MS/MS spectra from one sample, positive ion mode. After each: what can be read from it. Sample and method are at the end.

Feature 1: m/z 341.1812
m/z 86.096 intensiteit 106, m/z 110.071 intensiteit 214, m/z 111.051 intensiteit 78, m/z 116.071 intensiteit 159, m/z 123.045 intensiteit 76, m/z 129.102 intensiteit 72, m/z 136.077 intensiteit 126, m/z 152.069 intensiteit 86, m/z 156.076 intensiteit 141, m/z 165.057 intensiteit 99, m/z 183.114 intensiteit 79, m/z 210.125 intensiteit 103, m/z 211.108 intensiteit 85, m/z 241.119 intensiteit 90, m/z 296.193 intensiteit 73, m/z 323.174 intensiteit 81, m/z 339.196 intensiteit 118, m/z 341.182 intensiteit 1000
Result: Small ions: 116.071 C5H10NO2+, 86.096 C5H12N+. Ranked ion formulas (unconfirmed): C15H25N4O5+ 0.20. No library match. RT 50 s.

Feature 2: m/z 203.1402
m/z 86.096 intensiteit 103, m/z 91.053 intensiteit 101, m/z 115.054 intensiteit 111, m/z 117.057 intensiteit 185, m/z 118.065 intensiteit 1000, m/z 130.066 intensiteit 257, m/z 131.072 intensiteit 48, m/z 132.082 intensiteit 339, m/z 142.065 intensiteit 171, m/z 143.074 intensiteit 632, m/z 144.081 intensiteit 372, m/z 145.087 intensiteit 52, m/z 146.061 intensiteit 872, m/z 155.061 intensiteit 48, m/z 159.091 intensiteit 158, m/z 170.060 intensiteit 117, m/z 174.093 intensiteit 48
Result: [M+H]+ of C9H18N2O3; a weak lead is Ala-Leu, CC(C)CC(NC(=O)C(C)N)C(=O)O or something close to it. Much of the strong signal is not assigned to this ion. RT 66 s.

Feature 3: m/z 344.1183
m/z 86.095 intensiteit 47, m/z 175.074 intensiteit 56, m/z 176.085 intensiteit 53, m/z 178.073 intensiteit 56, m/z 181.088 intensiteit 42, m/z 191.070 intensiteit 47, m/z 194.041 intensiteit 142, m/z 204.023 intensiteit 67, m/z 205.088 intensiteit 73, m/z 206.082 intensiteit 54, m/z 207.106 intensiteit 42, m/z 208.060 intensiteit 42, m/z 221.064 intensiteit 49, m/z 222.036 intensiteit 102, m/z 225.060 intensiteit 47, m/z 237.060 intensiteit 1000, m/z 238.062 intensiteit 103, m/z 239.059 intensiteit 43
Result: Probably not a sample metabolite as such: calcium adduct ion, CaC17H22NO4+. Confidence 0.51. RT 71 s.

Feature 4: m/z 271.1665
m/z 70.065 intensiteit 74 (C4H8N+), m/z 82.065 intensiteit 52 (C5H8N+), m/z 91.056 intensiteit 50 (C7H7+), m/z 94.065 intensiteit 84 (C6H8N+), m/z 98.097 intensiteit 62 (C6H12N+), m/z 108.082 intensiteit 70 (C7H10N+), m/z 120.078 intensiteit 48, m/z 126.092 intensiteit 67 (C7H12NO+), m/z 136.078 intensiteit 208 (C8H10NO+), m/z 142.054 intensiteit 44, m/z 144.105 intensiteit 80, m/z 154.084 intensiteit 114, m/z 171.116 intensiteit 57, m/z 172.075 intensiteit 47 (C11H10NO+ loss of C2H13NO3), m/z 226.045 intensiteit 233, m/z 227.050 intensiteit 45, m/z 269.153 intensiteit 41, m/z 271.166 intensiteit 1000 (C13H23N2O4+ (precursor))
Result: C13H23N2O4+; most likely C13H22N2O4 as [M+H]+. No structure assigned. A better scan would help confirm this. Confidence 0.73. RT 125 s.

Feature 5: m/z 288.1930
m/z 72.081 intensiteit 349 (C4H10N+), m/z 86.096 intensiteit 415 (C5H12N+), m/z 129.102 intensiteit 1000 (C6H13N2O+), m/z 130.107 intensiteit 73, m/z 132.103 intensiteit 54 (C6H14NO2+), m/z 143.119 intensiteit 258 (C7H15N2O+), m/z 144.121 intensiteit 49, m/z 170.099 intensiteit 187 (C12H12N+), m/z 180.078 intensiteit 57, m/z 186.092 intensiteit 132, m/z 216.101 intensiteit 47 (C8H14N3O4+ loss of C5H12), m/z 286.144 intensiteit 69
Result: C13H26N3O4+; most likely C13H25N3O4 as [M+H]+. No structure assigned. Confidence 0.89. RT 138 s.

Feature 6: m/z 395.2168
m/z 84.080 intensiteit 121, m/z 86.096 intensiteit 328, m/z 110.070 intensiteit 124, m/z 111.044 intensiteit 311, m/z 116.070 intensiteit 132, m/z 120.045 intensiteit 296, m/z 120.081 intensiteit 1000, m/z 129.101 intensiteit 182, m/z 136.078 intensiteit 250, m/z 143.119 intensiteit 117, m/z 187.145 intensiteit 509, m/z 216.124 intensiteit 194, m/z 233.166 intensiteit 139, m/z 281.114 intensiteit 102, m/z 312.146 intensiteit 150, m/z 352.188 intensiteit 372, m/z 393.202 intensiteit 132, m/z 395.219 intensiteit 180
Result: Mass differences fit C6H10O5 to 233.166. Small ions: 116.070 C5H10NO2+, 86.096 C5H12N+, 84.080 C5H10N+. Ranked ion formulas (unconfirmed): C20H31N2O6+ 0.27. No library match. RT 143 s.

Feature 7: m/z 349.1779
m/z 70.064 intensiteit 155 (C4H8N+), m/z 86.095 intensiteit 202, m/z 110.072 intensiteit 271, m/z 116.071 intensiteit 251 (C5H10NO2+), m/z 120.082 intensiteit 226 (C8H10N+), m/z 129.102 intensiteit 242 (C6H13N2O+), m/z 136.079 intensiteit 195, m/z 143.119 intensiteit 151 (C7H15N2O+), m/z 180.078 intensiteit 119, m/z 211.089 intensiteit 191, m/z 231.115 intensiteit 543 (C13H15N2O2+), m/z 249.124 intensiteit 159 (C13H17N2O3+), m/z 254.085 intensiteit 116, m/z 263.135 intensiteit 115, m/z 283.109 intensiteit 137 (C16H15N2O3+ loss of C2H10O2), m/z 301.121 intensiteit 194 (C16H17N2O4+ loss of C2H8O), m/z 329.113 intensiteit 178, m/z 349.177 intensiteit 1000 (C18H25N2O5+ (precursor))
Result: Best ion formula, uncertain: C18H25N2O5+. Another ion of the same compound would help confirm this. Confidence 0.67. RT 144 s.

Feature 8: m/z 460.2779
m/z 86.096 intensiteit 388 (C5H12N+), m/z 114.092 intensiteit 48 (C6H12NO+), m/z 129.103 intensiteit 92 (C6H13N2O+), m/z 157.134 intensiteit 120 (C8H17N2O+), m/z 159.114 intensiteit 1000 (C7H15N2O2+), m/z 160.117 intensiteit 78, m/z 161.093 intensiteit 136 (C6H13N2O3+), m/z 185.130 intensiteit 211 (C9H17N2O2+), m/z 186.133 intensiteit 43, m/z 187.109 intensiteit 473 (C8H15N2O3+), m/z 215.139 intensiteit 47 (C10H19N2O3+), m/z 274.178 intensiteit 60 (C12H24N3O4+), m/z 300.193 intensiteit 119 (C14H26N3O4+)
Result: C20H38N5O7+; most likely C20H37N5O7 as [M+H]+. No structure assigned. Confidence 0.87. RT 145 s.
Candidates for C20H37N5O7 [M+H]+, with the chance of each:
- CC(C)CC(NC(=O)C(NC(=O)C(N)CO)C(C)C)C(=O)NC(C)C(=O)NC(C)C(=O)O (in silico) 0.08
- CC(C)CC(NC(=O)C(C)NC(=O)C(NC(=O)C(N)CO)C(C)C)C(=O)NC(C)C(=O)O (in silico) 0.04
- not listed 0.88

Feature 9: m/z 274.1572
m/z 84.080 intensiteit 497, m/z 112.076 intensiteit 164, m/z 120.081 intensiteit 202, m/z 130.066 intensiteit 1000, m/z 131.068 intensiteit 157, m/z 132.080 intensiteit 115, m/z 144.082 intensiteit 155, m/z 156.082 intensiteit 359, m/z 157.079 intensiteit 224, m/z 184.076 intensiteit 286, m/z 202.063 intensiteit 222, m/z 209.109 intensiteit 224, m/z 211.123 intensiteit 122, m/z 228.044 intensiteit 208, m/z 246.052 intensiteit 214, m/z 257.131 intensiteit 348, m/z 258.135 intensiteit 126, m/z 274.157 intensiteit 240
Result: Mass differences fit NH3 to 257.131. Ranked ion formulas (unconfirmed): C15H20N3O2+ 0.68. If right, neutral C15H19N3O2, [M+H]+. If C15H20N3O2+: main product ions: 257.131 C15H17N2O2+, 211.123 C14H15N2+, 209.109 C14H13N2+, 202.063 C10H8N3O2+, 184.076 C12H10NO+, 156.082 C11H10N+, 144.082 C10H10N+, 130.066 C9H8N+, 120.081 C8H10N+, 112.076 C6H10NO+, 84.080 C5H10N+. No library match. RT 155 s.

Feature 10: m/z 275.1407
m/z 84.081 intensiteit 117 (C5H10N+), m/z 86.096 intensiteit 59 (C5H12N+), m/z 103.053 intensiteit 82, m/z 110.070 intensiteit 51, m/z 119.072 intensiteit 50, m/z 120.081 intensiteit 1000 (C8H10N+), m/z 130.066 intensiteit 363 (C9H8N+), m/z 156.083 intensiteit 93, m/z 157.079 intensiteit 76, m/z 159.093 intensiteit 49 (C10H11N2+), m/z 184.076 intensiteit 147 (C12H10NO+ loss of C3H9NO2), m/z 202.061 intensiteit 110, m/z 202.086 intensiteit 49 (C12H12NO2+ loss of C3H7NO), m/z 215.084 intensiteit 98 (C12H11N2O2+ loss of C3H8O), m/z 228.042 intensiteit 74, m/z 246.047 intensiteit 63, m/z 257.130 intensiteit 132 (C15H17N2O2+ loss of H2O), m/z 273.064 intensiteit 58
Result: C15H19N2O3+; most likely C15H18N2O3 as [M+H]+. No structure assigned. Confidence 0.82. RT 156 s.

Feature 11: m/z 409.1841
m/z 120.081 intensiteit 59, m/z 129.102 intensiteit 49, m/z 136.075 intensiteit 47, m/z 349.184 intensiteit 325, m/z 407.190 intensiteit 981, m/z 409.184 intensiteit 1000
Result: Best ion formula, uncertain: C16H34KO9+. Another ion of the same compound would help confirm this. RT 160 s.

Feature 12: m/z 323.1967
m/z 84.080 intensiteit 171 (C5H10N+), m/z 86.096 intensiteit 79 (C5H12N+), m/z 120.081 intensiteit 185 (C8H10N+), m/z 121.081 intensiteit 80, m/z 124.076 intensiteit 87 (C7H10NO+), m/z 126.055 intensiteit 123 (C6H8NO2+), m/z 126.091 intensiteit 77 (C7H12NO+), m/z 129.102 intensiteit 190 (C6H13N2O+), m/z 132.082 intensiteit 82 (C9H10N+), m/z 136.075 intensiteit 96 (C8H10NO+), m/z 163.087 intensiteit 675 (C9H11N2O+), m/z 180.103 intensiteit 127 (C10H14NO2+), m/z 181.098 intensiteit 1000 (C9H13N2O2+), m/z 182.101 intensiteit 132, m/z 207.114 intensiteit 258 (C11H15N2O2+), m/z 225.124 intensiteit 504 (C11H17N2O3+ loss of C6H10O), m/z 321.184 intensiteit 185, m/z 323.199 intensiteit 332 (C17H27N2O4+ (precursor))
Result: Best ion formula, uncertain: C17H27N2O4+. The call may need more than this one scan. Confidence 0.63. RT 165 s.

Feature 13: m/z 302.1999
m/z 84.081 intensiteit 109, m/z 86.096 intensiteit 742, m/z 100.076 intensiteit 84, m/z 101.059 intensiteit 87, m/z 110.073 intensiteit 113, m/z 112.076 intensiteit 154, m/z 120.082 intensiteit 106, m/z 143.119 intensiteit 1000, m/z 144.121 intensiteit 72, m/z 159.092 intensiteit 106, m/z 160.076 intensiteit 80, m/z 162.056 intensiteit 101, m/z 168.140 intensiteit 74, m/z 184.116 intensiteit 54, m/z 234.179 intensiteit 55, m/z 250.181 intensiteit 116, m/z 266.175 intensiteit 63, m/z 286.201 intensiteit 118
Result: Best ion formula, uncertain: C15H28NO5+. A better scan would help confirm this. RT 166 s.

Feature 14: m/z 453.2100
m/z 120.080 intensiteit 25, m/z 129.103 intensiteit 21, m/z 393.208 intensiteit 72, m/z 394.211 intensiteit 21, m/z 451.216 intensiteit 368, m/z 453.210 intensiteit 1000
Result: The ion is C18H38KO10+. Another ion of the same compound would help confirm this. RT 167 s.

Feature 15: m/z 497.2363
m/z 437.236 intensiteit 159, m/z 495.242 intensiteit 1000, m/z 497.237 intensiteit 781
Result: The ion is C20H42KO11+. Another ion of the same compound would help confirm this. RT 174 s.

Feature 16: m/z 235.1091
m/z 91.055 intensiteit 71 (C7H7+), m/z 116.049 intensiteit 59 (C8H6N+), m/z 116.963 intensiteit 49, m/z 118.065 intensiteit 155 (C8H8N+), m/z 120.082 intensiteit 87 (C8H10N+), m/z 135.094 intensiteit 46, m/z 145.077 intensiteit 188 (C9H9N2+ loss of C3H6O3), m/z 147.093 intensiteit 644 (C9H11N2+ loss of C3H4O3), m/z 161.108 intensiteit 204 (C10H13N2+ loss of C2H2O3), m/z 163.085 intensiteit 46, m/z 173.073 intensiteit 420 (C10H9N2O+ loss of C2H6O2), m/z 174.081 intensiteit 123, m/z 189.103 intensiteit 153 (C11H13N2O+ loss of CH2O2), m/z 191.082 intensiteit 1000 (C10H11N2O2+ loss of C2H4O), m/z 192.088 intensiteit 104, m/z 202.072 intensiteit 53, m/z 217.099 intensiteit 526 (C12H13N2O2+ loss of H2O), m/z 235.107 intensiteit 103 (C12H15N2O3+ (precursor))
Result: Tentatively 4-(2-hydroxyethyl)-6,7-dimethyl-1H-quinoxaline-2,3-dione, Cc1cc2[nH]c(=O)c(=O)n(CCO)c2cc1C (C12H14N2O3, [M+H]+). Confidence 0.58. RT 176 s.
Candidates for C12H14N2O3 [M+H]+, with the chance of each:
- 4-(2-hydroxyethyl)-6,7-dimethyl-1H-quinoxaline-2,3-dione, Cc1cc2[nH]c(=O)c(=O)n(CCO)c2cc1C 0.58
- not listed 0.42

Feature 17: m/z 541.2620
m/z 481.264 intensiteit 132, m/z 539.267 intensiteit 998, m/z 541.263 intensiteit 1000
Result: Best ion formula, uncertain: C22H46KO12+. Another ion of the same compound would help confirm this. RT 179 s.

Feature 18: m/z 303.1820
m/z 105.070 intensiteit 70 (C8H9+), m/z 107.086 intensiteit 80 (C8H11+), m/z 115.075 intensiteit 173 (C6H11O2+), m/z 119.086 intensiteit 381 (C9H11+), m/z 120.088 intensiteit 76, m/z 121.102 intensiteit 134 (C9H13+), m/z 136.076 intensiteit 62, m/z 147.039 intensiteit 115, m/z 159.118 intensiteit 1000 (C12H15+), m/z 160.121 intensiteit 123, m/z 161.133 intensiteit 182 (C12H17+), m/z 163.113 intensiteit 85 (C11H15O+), m/z 175.149 intensiteit 77 (C13H19+), m/z 179.002 intensiteit 73, m/z 185.135 intensiteit 64 (C14H17+), m/z 203.144 intensiteit 373 (C14H19O+), m/z 205.017 intensiteit 112, m/z 221.155 intensiteit 97 (C14H21O2+ loss of CH6O4)
Result: Best ion formula, uncertain: C15H27O6+. Confidence 0.75. RT 180 s.

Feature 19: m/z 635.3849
m/z 87.043 intensiteit 72 (C4H7O2+), m/z 89.059 intensiteit 746 (C4H9O2+ from *CCOCCO), m/z 131.071 intensiteit 73 (C6H11O3+), m/z 133.086 intensiteit 1000 (C6H13O3+ from *CCOCCOCCO), m/z 134.090 intensiteit 87, m/z 175.097 intensiteit 48 (C8H15O4+), m/z 177.113 intensiteit 356 (C8H17O4+ from *CCOCCOCCOCCO), m/z 221.138 intensiteit 54 (C10H21O5+ from *CCOCCOCCOCCOCCO), m/z 452.218 intensiteit 50
Result: [M+H]+ of C28H58O15, probably HO-PEG14-OH, OCCOCCOCCOCCOCCOCCOCCOCCOCCOCCOCCOCCOCCOCCO. Confidence 0.80. RT 190 s.
Candidates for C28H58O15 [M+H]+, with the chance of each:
- HO-PEG14-OH, OCCOCCOCCOCCOCCOCCOCCOCCOCCOCCOCCOCCOCCOCCO 0.80
- not listed 0.20

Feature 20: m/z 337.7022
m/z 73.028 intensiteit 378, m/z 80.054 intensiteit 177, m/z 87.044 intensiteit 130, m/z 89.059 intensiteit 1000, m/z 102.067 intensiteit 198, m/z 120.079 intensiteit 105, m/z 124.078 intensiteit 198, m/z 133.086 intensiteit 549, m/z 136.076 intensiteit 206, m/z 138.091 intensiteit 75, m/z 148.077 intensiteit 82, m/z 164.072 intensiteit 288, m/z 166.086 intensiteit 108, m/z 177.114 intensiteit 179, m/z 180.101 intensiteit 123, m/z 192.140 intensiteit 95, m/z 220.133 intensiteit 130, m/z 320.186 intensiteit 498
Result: Small ions: 89.059 C4H9O2+, 87.044 C4H7O2+, 73.028 C3H5O2+. No confident formula. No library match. RT 191 s.

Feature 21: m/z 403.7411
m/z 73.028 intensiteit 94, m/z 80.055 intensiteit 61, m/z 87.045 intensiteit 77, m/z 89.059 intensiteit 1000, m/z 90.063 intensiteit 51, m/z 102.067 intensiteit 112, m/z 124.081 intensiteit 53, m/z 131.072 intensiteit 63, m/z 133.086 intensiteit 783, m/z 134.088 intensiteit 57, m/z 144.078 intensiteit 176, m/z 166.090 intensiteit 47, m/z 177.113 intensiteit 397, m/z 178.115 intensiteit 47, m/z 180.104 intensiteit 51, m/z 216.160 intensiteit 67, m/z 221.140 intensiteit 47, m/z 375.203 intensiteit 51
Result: Small ions: 89.059 C4H9O2+, 87.045 C4H7O2+, 73.028 C3H5O2+. No confident formula. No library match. RT 198 s.

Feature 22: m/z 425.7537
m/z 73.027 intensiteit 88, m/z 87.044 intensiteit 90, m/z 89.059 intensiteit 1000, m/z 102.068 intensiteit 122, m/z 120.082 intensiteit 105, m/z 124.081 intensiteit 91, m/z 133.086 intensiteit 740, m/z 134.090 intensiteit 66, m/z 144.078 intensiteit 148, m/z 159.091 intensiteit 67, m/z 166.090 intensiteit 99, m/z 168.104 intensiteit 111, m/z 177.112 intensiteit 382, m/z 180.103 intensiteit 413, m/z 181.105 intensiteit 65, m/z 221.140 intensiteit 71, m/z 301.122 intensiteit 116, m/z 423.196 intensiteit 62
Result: Small ions: 120.082 C8H10N+, 89.059 C4H9O2+, 87.044 C4H7O2+, 73.027 C3H5O2+. No confident formula. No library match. RT 200 s.

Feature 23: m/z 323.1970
m/z 108.081 intensiteit 689 (C7H10N+), m/z 120.081 intensiteit 130 (C8H10N+), m/z 124.075 intensiteit 181 (C7H10NO+), m/z 136.077 intensiteit 100 (C8H10NO+), m/z 138.092 intensiteit 328 (C8H12NO+), m/z 150.094 intensiteit 104, m/z 156.102 intensiteit 114 (C8H14NO2+), m/z 162.092 intensiteit 155 (C10H12NO+), m/z 164.072 intensiteit 204 (C9H10NO2+), m/z 166.088 intensiteit 168 (C9H12NO2+), m/z 167.096 intensiteit 80, m/z 168.103 intensiteit 454 (C9H14NO2+), m/z 180.103 intensiteit 1000 (C10H14NO2+), m/z 181.105 intensiteit 108, m/z 196.097 intensiteit 122 (C10H14NO3+), m/z 216.102 intensiteit 79, m/z 232.098 intensiteit 108, m/z 245.166 intensiteit 190 (C15H21N2O+ loss of C2H6O3)
Result: Best ion formula, uncertain: C17H27N2O4+. Confidence 0.64. RT 205 s.

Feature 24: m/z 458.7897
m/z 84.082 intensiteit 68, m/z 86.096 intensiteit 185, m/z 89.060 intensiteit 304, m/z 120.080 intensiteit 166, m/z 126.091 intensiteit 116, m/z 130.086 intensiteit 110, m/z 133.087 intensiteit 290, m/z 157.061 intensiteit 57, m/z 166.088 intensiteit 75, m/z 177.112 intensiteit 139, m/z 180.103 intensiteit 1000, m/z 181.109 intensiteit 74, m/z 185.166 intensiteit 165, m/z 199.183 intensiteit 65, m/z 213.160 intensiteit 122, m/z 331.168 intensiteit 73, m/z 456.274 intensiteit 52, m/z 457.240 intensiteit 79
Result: Small ions: 89.060 C4H9O2+, 86.096 C5H12N+, 84.082 C5H10N+. No confident formula. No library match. RT 205 s.

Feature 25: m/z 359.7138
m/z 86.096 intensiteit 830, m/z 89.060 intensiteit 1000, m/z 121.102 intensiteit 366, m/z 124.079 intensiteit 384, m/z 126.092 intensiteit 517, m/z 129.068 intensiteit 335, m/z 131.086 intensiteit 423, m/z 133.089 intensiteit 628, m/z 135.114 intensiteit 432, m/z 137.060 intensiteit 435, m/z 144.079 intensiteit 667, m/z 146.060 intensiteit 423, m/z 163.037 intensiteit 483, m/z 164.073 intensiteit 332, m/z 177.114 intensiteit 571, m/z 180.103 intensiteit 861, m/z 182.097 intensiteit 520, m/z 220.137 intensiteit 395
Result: Small ions: 121.102 C9H13+, 89.060 C4H9O2+, 86.096 C5H12N+. No confident formula. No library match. RT 206 s.

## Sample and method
Organism: Homo sapiens
Acquired on: maXis
Study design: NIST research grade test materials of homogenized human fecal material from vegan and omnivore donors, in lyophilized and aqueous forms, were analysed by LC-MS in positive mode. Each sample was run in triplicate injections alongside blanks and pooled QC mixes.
Material: homogenized human fecal material
Method: positive polarity, maXis Q-TOF
Data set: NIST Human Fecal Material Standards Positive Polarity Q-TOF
